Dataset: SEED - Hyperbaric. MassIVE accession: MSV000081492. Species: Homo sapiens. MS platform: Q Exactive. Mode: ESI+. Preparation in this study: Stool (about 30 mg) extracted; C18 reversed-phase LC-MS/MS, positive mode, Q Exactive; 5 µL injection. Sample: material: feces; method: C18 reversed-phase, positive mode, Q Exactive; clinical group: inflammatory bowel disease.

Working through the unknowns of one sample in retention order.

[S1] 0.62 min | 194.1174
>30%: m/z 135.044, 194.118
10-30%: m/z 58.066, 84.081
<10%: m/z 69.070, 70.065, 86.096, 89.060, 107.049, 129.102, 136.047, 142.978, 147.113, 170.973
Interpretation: Tentatively (4-carboxyphenyl)methyl-trimethylazanium, C[N+](C)(C)Cc1ccc(C(=O)O)cc1 (C11H16NO2, [M]+). Estimated probability 0.54.
Annotated peaks: 194.118: C11H16NO2+ (precursor) | 135.044: C8H7O2+ (loss of C3H9N) | 107.049: C7H7O+ (loss of C4H9NO) | 86.096: C5H12N+ | 84.081: C5H10N+ | 70.065: C4H8N+ | 58.066: C3H8N+
Ranked candidates for C11H16NO2 [M]+: (4-carboxyphenyl)methyl-trimethylazanium, C[N+](C)(C)Cc1ccc(C(=O)O)cc1 0.54 | (3-carboxyphenyl)methyl-trimethylazanium, C[N+](C)(C)Cc1cccc(C(=O)O)c1 0.06 | other 0.40

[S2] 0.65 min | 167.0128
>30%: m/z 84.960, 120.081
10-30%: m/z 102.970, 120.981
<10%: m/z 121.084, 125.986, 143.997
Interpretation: Likely calcium adduct ion: CaC5H7N2O2+. Estimated probability 0.86.

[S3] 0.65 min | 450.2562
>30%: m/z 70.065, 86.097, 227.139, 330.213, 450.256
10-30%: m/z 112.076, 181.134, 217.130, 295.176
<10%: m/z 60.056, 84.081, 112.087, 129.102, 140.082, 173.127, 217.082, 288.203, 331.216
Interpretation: Best ion formula, uncertain: C18H36N5O8+. Estimated probability 0.52.
Annotated peaks: 450.256: C18H36N5O8+ (precursor) | 330.213: C14H28N5O4+ | 295.176: C13H27O7+ | 288.203: C12H26N5O3+ | 227.139: C11H19N2O3+ | 217.130: C8H17N4O3+ | 217.082: C8H13N2O5+ | 181.134: C10H17N2O+ | 140.082: C6H10N3O+ | 129.102: C6H13N2O+ | 112.087: C5H10N3+ | 112.076: C6H10NO+ | 86.097: C5H12N+ | 84.081: C5H10N+ | 70.065: C4H8N+

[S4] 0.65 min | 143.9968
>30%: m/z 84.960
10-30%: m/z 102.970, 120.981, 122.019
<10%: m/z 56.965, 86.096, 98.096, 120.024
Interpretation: Reads as inorganic or metal-containing ion. Estimated probability 0.80.

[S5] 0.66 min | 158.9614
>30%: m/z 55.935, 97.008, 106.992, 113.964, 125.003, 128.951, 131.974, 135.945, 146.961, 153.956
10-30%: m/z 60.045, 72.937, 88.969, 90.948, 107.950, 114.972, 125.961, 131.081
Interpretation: Reads as inorganic or metal-containing ion. Estimated probability 0.80.

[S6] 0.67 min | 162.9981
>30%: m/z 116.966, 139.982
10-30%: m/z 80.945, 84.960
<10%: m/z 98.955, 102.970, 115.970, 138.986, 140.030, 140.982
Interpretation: Reads as inorganic or metal-containing ion. Estimated probability 0.80.

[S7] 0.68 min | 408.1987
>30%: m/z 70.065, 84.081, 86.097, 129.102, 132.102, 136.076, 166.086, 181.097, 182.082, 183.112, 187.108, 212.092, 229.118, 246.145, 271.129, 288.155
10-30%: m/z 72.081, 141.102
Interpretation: Ion C16H30N3O9+, likely [M+H]+ of C16H29N3O9; structure open. Estimated probability 0.75.
Annotated peaks: 288.155: C12H22N3O5+ | 271.129: C12H19N2O5+ | 246.145: C10H20N3O4+ | 229.118: C10H17N2O4+ | 212.092: C10H14NO4+ | 187.108: C8H15N2O3+ | 183.112: C9H15N2O2+ | 182.082: C9H12NO3+ | 181.097: C9H13N2O2+ | 166.086: C9H12NO2+ | 141.102: C7H13N2O+ | 136.076: C8H10NO+ | 132.102: C6H14NO2+ | 129.102: C6H13N2O+ | 86.097: C5H12N+ | 84.081: C5H10N+ | 72.081: C4H10N+ | 70.065: C4H8N+

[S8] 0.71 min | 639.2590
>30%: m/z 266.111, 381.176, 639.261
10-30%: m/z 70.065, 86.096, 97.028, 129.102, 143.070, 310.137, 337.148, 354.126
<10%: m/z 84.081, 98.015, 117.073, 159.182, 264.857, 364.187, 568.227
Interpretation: Ion C25H40N6NaO12+, likely [M+Na]+ of C25H40N6O12; structure open. Class: Polypeptides. This ion alone may not settle the call. Estimated probability 0.89.
Annotated peaks: 639.261: C25H40N6NaO12+ (precursor) | 568.227: C24H34N5O11+ (loss of CH6NNaO) | 364.187: C18H26N3O5+ | 354.126: C10H20N5O9+ | 266.111: C10H17N3NaO4+ | 143.070: C7H11O3+ | 129.102: C6H13N2O+ | 97.028: C5H5O2+ | 86.096: C5H12N+ | 84.081: C5H10N+ | 70.065: C4H8N+

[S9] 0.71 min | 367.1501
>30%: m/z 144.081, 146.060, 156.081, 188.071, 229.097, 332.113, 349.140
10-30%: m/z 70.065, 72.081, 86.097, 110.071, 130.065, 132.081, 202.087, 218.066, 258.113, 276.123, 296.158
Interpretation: Likely 1-beta-D-Glucopyranosyl-L-tryptophan, NC(Cc1cn(C2OC(CO)C(O)C(O)C2O)c2ccccc12)C(=O)O or a close isomer (C17H22N2O7, [M+H]+). Estimated probability 0.83.
Annotated peaks: 349.140: C17H21N2O6+ (loss of H2O) | 332.113: C17H18NO6+ (loss of H2O + NH3) | 276.123: C15H18NO4+ (loss of C2H5NO3) | 258.113: C15H16NO3+ | 229.097: C13H13N2O2+ | 218.066: C8H12NO6+ | 202.087: C12H12NO2+ | 188.071: C11H10NO2+ | 156.081: C11H10N+ | 146.060: C9H8NO+ | 144.081: C10H10N+ | 132.081: C9H10N+ | 130.065: C9H8N+ | 86.097: C5H12N+ | 72.081: C4H10N+ | 70.065: C4H8N+
Ranked candidates for C17H22N2O7 [M+H]+: Tryptophan 2-C-mannoside, NC(Cc1c(C2OC(CO)C(O)C(O)C2O)[nH]c2ccccc12)C(=O)O 0.30 | 1-beta-D-Glucopyranosyl-L-tryptophan, NC(Cc1cn(C2OC(CO)C(O)C(O)C2O)c2ccccc12)C(=O)O 0.22 | O=C(O)C1Cc2c([nH]c3ccccc23)C(C(O)C(O)C(O)C(O)CO)N1 0.03 | other 0.45

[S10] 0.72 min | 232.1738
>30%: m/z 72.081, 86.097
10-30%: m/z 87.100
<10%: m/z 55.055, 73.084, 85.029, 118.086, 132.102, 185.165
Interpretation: [M+H]+ of C11H22N2O3; a weak lead is ValylIsoleucine, CCC(C)C(NC(=O)C(N)C(C)C)C(=O)O or something close to it. Class: Carboxylic acids and derivatives. What was isolated is the M+1 isotope of that ion. Estimated probability 0.60.

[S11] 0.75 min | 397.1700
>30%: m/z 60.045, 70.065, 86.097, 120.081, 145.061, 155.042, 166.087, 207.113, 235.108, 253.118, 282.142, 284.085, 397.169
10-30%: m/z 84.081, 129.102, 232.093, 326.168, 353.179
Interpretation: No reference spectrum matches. No formula scored well. Losses from the precursor: CO2 to 353.179. Small ions: 166.087 C9H12NO2+, 145.061 C5H9N2O3+, 129.102 C6H13N2O+, 120.081 C8H10N+, 86.097 C5H12N+, 84.081 C5H10N+, 70.065 C4H8N+, 60.045 C2H6NO+. Possible markers: 120.081 (phenylalanine immonium), 86.097 (leucine or isoleucine immonium), 84.081 (lysine or pipecolate immonium).

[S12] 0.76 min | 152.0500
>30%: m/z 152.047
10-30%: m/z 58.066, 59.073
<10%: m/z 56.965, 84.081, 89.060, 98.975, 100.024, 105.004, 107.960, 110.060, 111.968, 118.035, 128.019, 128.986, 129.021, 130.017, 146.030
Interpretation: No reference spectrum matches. No formula scored well. Small ions: 89.060 C4H9O2+, 58.066 C3H8N+. Possible markers: 89.060 (polyethylene glycol unit).

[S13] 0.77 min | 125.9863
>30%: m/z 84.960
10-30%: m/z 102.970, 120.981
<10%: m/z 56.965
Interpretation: Likely calcium adduct ion: CaC3H4NO2+. Estimated probability 0.65.

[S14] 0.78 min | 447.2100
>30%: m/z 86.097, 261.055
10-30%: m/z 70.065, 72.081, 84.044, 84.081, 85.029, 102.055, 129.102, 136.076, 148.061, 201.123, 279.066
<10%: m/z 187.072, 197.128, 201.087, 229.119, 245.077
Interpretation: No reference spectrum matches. Candidate ion formulas, none certain: C19H27N8O5+ (score 0.19, explains 96%); C21H32N2NaO7+ (score 0.14, explains 85%). Small ions: 148.061 C5H10NO4+, 136.076 C8H10NO+, 129.102 C6H13N2O+, 102.055 C4H8NO2+, 86.097 C5H12N+, 85.029 C4H5O2+, 84.081 C5H10N+, 84.044 C4H6NO+, 72.081 C4H10N+, 70.065 C4H8N+. Possible markers: 86.097 (leucine or isoleucine immonium), 84.044 (glutamate or glutamine fragment), 70.065 (proline immonium).

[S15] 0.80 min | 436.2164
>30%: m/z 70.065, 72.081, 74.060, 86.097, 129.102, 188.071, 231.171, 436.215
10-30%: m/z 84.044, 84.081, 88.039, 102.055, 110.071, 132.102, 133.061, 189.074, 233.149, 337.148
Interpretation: Ion C18H31N5NaO6+, likely [M+Na]+ of C18H31N5O6; structure open. This ion alone may not settle the call. Estimated probability 0.79.
Annotated peaks: 436.215: C18H31N5NaO6+ (precursor) | 337.148: C13H22N4NaO5+ (loss of C5H9NO) | 233.149: C10H21N2O4+ | 188.071: C11H10NO2+ | 133.061: C4H9N2O3+ | 132.102: C6H14NO2+ | 129.102: C6H13N2O+ | 110.071: C5H8N3+ | 102.055: C4H8NO2+ | 88.039: C3H6NO2+ | 86.097: C5H12N+ | 84.081: C5H10N+ | 84.044: C4H6NO+ | 74.060: C3H8NO+ | 72.081: C4H10N+ | 70.065: C4H8N+

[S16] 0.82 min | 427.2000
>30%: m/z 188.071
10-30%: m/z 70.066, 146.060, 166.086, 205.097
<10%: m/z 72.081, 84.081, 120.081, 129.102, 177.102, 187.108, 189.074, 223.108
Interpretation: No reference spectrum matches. No formula scored well. Small ions: 120.081 C8H10N+, 70.066 C4H8N+.

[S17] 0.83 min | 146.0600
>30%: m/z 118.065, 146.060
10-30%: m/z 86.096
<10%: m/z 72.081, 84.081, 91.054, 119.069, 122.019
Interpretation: The ion is C9H8NO+. This scan alone may not settle the call. Estimated probability 0.98.
Annotated peaks: 146.060: C9H8NO+ (precursor) | 118.065: C8H8N+ (loss of CO) | 91.054: C7H7+ (loss of C2HNO)

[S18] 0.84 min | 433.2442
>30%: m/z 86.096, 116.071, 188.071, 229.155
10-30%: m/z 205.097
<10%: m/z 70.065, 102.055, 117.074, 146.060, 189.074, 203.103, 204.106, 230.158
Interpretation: Best ion formula, uncertain: C22H33N4O5+. The call may need more than this one scan. Estimated probability 0.55.
Annotated peaks: 229.155: C11H21N2O3+ | 205.097: C11H13N2O2+ | 188.071: C11H10NO2+ | 146.060: C9H8NO+ | 116.071: C5H10NO2+ | 86.096: C5H12N+ | 70.065: C4H8N+

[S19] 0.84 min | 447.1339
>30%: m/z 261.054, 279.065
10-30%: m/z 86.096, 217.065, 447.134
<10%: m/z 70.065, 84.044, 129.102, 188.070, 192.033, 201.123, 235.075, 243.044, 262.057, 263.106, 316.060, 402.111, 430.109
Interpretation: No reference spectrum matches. No formula scored well. Small ions: 129.102 C6H13N2O+, 86.096 C5H12N+, 84.044 C4H6NO+, 70.065 C4H8N+. Possible markers: 86.096 (leucine or isoleucine immonium).

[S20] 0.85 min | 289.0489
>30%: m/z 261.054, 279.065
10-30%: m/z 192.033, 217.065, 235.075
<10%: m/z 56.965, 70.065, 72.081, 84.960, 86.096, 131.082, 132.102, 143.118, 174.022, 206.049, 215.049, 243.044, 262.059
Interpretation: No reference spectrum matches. No formula scored well. Losses from the precursor: CO to 261.054. Small ions: 72.081 C4H10N+.

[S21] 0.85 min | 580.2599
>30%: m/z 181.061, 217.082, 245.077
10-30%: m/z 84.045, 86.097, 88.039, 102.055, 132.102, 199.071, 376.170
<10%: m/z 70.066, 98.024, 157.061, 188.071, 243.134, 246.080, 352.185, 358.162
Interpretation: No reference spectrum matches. No formula scored well. Small ions: 132.102 C6H14NO2+, 102.055 C4H8NO2+, 88.039 C3H6NO2+, 86.097 C5H12N+, 84.045 C4H6NO+. Possible markers: 86.097 (leucine or isoleucine immonium).

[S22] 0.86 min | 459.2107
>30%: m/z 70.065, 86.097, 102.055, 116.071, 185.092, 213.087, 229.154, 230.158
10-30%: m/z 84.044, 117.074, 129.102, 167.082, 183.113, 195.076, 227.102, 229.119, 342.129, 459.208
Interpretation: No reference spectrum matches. No formula scored well. Small ions: 167.082 C8H11N2O2+, 129.102 C6H13N2O+, 116.071 C5H10NO2+, 102.055 C4H8NO2+, 86.097 C5H12N+, 84.044 C4H6NO+, 70.065 C4H8N+. Possible markers: 86.097 (leucine or isoleucine immonium), 70.065 (proline immonium).

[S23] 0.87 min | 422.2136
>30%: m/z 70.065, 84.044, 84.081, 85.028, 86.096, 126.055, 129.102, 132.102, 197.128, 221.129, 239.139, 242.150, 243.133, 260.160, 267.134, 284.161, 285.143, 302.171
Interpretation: Ion C17H32N3O9+, likely [M+H]+ of C17H31N3O9; structure open. This scan alone may not settle the call. Estimated probability 0.75.
Annotated peaks: 302.171: C13H24N3O5+ | 284.161: C13H22N3O4+ | 260.160: C11H22N3O4+ | 243.133: C11H19N2O4+ | 242.150: C11H20N3O3+ | 239.139: C12H19N2O3+ | 221.129: C12H17N2O2+ | 197.128: C10H17N2O2+ | 132.102: C6H14NO2+ | 129.102: C6H13N2O+ | 126.055: C6H8NO2+ | 86.096: C5H12N+ | 85.028: C4H5O2+ | 84.081: C5H10N+ | 84.044: C4H6NO+ | 70.065: C4H8N+

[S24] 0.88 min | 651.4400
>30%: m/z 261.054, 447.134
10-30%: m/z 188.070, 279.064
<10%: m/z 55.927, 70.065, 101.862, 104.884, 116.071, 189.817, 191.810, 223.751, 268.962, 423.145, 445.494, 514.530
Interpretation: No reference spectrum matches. No formula scored well. Small ions: 116.071 C5H10NO2+, 70.065 C4H8N+.

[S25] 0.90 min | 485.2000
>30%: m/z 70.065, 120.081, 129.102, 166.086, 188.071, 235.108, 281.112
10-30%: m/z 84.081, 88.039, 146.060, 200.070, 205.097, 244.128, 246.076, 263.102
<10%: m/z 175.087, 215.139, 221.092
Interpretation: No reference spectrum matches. No formula scored well. Small ions: 129.102 C6H13N2O+, 120.081 C8H10N+, 88.039 C3H6NO2+, 84.081 C5H10N+, 70.065 C4H8N+. Possible markers: 120.081 (phenylalanine immonium), 70.065 (proline immonium).
